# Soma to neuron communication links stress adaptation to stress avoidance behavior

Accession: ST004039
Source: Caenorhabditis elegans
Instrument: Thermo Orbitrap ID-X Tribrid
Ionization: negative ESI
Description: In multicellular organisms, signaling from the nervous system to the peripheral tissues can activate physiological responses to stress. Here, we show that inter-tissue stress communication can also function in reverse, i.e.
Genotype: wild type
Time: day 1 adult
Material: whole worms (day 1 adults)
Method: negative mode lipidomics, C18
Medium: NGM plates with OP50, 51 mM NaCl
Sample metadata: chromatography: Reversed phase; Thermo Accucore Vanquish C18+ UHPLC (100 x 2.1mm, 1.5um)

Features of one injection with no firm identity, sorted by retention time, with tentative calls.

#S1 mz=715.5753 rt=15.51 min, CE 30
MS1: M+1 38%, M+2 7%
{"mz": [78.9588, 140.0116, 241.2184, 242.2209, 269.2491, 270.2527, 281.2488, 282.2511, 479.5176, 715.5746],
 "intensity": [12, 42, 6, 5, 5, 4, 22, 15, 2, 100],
 "annotation": ["O3P-", "C2H7NO4P-", "", "", "C17H33O2-", "", "C18H33O2-", "", "", "C40H80N2O6P- (precursor)"]}
Result: Likely the lipid PE-Cer 38:1;O2 (C40H81N2O6P, [M-H]-).

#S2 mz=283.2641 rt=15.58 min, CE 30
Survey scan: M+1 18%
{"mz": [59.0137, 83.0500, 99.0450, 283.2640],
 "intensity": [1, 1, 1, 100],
 "annotation": ["C2H3O2-", "C5H7O-", "C5H7O2-", "C18H35O2- (precursor)"]}
Result: Likely formula C18H36O2 ([M-H]-, ion C18H35O2-).

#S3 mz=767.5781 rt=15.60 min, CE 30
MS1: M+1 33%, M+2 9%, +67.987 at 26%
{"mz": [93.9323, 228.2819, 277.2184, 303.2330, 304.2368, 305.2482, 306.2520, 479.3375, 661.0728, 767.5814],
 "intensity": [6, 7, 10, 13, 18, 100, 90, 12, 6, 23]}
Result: A weak lead: PC O-36:4, C44H82NO7P, [M-H]-. The selected precursor is its M+1 isotope peak.

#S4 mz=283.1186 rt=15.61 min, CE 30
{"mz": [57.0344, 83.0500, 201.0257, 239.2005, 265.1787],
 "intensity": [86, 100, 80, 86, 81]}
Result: Ion formula C14H19O6-; adduct and structure open. A better scan would help confirm this. The spectrum may be mixed.

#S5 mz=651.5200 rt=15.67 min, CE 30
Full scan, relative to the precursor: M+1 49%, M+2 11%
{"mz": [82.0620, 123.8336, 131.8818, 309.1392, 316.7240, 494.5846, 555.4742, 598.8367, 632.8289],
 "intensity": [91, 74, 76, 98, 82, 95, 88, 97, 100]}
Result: Reads as inorganic or metal-containing ion.

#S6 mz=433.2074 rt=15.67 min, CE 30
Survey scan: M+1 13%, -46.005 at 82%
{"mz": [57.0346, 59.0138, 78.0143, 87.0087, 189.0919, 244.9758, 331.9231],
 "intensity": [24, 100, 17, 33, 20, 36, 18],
 "annotation": ["C3H5O-", "C2H3O2-", "", "C3H3O3-", "C12H13O2-", "", ""]}
Result: Ion formula probably C20H33O10-. Another ion of the same compound would help confirm this.

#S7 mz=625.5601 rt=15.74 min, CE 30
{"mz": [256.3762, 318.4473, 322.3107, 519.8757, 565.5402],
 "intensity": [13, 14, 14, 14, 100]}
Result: Ion formula C38H74NO5-; adduct and structure open. The selected precursor is its M+1 isotope peak. The spectrum may be mixed.

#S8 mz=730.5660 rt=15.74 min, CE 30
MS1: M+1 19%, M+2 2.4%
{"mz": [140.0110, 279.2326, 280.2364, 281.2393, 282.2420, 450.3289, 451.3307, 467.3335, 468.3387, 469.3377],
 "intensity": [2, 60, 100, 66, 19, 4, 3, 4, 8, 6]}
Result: Ion formula C41H79NO7P-; adduct and structure open. Class: Glycerophospholipids. The selected precursor is its M+2 isotope peak.

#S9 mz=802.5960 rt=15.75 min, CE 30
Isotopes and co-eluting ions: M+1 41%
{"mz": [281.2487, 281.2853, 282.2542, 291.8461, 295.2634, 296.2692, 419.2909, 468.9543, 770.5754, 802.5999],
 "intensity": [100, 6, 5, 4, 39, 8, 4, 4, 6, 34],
 "annotation": ["C18H33O2-", "C19H37O-", "", "", "C19H35O2-", "", "", "", "", "C44H85NO9P- (precursor)"]}
Result: Likely the lipid PS O-38:1 (C44H86NO9P, [M-H]-).

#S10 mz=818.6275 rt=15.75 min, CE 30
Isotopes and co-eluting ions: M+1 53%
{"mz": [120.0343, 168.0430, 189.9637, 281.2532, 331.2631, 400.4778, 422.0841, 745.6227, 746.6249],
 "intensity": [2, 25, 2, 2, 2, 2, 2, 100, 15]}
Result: Ion formula C45H89NO9P-; adduct and structure open. A better scan would help confirm this.

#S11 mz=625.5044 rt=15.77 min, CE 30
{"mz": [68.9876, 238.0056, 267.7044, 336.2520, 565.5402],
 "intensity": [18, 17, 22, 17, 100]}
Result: Reads as inorganic or metal-containing ion. The spectrum may be mixed.

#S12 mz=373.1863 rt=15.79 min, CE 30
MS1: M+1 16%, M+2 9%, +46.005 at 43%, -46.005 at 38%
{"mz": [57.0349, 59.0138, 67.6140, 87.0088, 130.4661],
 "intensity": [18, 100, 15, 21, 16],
 "annotation": ["C3H5O-", "C2H3O2-", "", "C3H3O3-", ""]}
Result: Ion formula C18H29O8-; adduct and structure open.

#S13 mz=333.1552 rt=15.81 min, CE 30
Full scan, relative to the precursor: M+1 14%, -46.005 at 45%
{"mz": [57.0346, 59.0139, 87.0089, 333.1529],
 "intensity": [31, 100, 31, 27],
 "annotation": ["C3H5O-", "C2H3O2-", "C3H3O3-", "C15H25O8- (precursor)"]}
Result: Ion formula probably C15H25O8-.

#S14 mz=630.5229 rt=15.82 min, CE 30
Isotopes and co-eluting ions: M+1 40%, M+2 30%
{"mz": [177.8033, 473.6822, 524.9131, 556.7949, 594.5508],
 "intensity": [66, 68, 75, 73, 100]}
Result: Reads as inorganic or metal-containing ion.

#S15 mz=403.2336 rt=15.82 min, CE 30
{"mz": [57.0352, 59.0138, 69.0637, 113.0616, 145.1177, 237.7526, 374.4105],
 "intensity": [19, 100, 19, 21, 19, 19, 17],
 "annotation": ["C3H5O-", "C2H3O2-", "", "C6H9O2-", "", "", ""]}
Result: Ion formula C20H35O8-; adduct and structure open. A better scan would help confirm this. The spectrum may be mixed.
